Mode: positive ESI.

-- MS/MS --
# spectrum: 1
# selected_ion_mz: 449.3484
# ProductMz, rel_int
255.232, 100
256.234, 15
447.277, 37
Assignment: C24H49O7+; most likely C24H48O7 as [M+H]+. No structure assigned. Confidence 0.82. Elutes at 345 s.
Ranked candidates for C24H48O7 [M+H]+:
  CCCCCCCCCCCCCC(=O)OCCOCCOCCOCCOCCO: 46%
  not listed: 54%
Peaks:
  255.232 C16H31O2+

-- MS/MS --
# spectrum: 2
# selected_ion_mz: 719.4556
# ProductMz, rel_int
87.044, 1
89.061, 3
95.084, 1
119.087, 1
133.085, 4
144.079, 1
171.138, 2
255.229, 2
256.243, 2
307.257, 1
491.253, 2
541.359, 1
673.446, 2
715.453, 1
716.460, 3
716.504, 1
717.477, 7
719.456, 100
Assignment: Low-mass fragments fit 87.044 C4H7O2+. Elutes at 357 s.

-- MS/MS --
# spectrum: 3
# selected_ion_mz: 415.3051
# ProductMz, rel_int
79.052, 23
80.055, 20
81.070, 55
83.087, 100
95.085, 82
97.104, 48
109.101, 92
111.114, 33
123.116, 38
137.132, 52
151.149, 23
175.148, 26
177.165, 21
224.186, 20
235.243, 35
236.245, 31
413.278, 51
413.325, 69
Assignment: Best ion formula, uncertain: C23H43O6+. Some main peaks are unassigned, so the spectrum may be mixed. Elutes at 360 s.

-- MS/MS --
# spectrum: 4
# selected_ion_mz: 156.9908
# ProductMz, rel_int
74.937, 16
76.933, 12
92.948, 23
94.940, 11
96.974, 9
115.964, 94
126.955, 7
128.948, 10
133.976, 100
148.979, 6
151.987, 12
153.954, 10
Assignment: Likely inorganic or metal-containing ion. Confidence 0.80. Elutes at 772 s.

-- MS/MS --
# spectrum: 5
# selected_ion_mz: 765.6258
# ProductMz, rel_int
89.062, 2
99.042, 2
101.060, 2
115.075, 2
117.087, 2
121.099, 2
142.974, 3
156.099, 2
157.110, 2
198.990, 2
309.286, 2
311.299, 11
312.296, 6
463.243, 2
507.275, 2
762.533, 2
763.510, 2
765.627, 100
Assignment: Best ion formula, uncertain: C46H85O8+. This scan alone may not settle the call. Elutes at 596 s.

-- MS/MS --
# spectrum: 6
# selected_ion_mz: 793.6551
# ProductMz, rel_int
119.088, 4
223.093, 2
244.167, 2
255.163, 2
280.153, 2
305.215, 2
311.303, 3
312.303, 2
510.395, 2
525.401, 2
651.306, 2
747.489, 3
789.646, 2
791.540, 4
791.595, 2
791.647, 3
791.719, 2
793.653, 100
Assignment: Best ion formula, uncertain: C44H90NO10+. What was isolated is the M+1 isotope of that ion. Elutes at 596 s.

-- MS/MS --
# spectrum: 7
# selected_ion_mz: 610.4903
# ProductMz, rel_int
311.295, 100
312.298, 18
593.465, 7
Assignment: [M+NH4]+ of C32H64O9; a weak lead is CCCCCCCCCCCCCCCCCC(=O)OCCOCCOCCOCCOCCOCCOCCO or something close to it. Confidence 0.58. Elutes at 422 s.
Ranked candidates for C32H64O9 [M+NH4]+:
  CCCCCCCCCCCCCCCCCC(=O)OCCOCCOCCOCCOCCOCCOCCO: 58%
  not listed: 42%
Peaks:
  593.465 C32H65O9+ (NH3 lost)
  311.295 C20H39O2+

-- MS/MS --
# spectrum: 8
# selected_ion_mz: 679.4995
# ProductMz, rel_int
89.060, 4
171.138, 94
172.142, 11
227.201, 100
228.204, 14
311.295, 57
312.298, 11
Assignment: Likely CCCCCCCCCCCC(=O)OCCOCCOCCOCCOCCOCCOCCOCCOC(=O)CCCCCCC or a close isomer (C36H70O11, [M+H]+). Confidence 0.74. Elutes at 421 s.
Ranked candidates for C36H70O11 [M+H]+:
  CCCCCCCCCCCC(=O)OCCOCCOCCOCCOCCOCCOCCOCCOC(=O)CCCCCCC: 74%
  not listed: 26%
Peaks:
  311.295 C20H39O2+
  227.201 C14H27O2+
  171.138 C10H19O2+
  89.060 C4H9O2+

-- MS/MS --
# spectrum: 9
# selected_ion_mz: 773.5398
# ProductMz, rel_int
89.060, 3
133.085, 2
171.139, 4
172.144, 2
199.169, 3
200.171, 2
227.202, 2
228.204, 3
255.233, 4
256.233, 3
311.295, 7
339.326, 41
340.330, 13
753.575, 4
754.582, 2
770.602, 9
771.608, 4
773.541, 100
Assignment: Low-mass fragments fit 171.139 C10H19O2+, 89.060 C4H9O2+. Elutes at 451 s.

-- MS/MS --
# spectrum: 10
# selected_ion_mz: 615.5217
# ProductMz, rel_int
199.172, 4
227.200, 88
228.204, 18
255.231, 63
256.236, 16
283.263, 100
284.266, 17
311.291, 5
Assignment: Best ion formula, uncertain: C36H71O7+. Confidence 0.60. Elutes at 560 s.
Ranked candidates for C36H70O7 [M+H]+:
  CCCCCCCCCCCCCCCC(=O)OCCOCCOCCOCCOC(=O)CCCCCCCCCCC: 43%
  not listed: 57%
Peaks:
  283.263 C18H35O2+
  255.231 C16H31O2+
  227.200 C14H27O2+

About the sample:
Species: Homo sapiens
Mass spectrometer: maXis
Run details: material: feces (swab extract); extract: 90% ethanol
Project: AMG 500 09202016
Keywords: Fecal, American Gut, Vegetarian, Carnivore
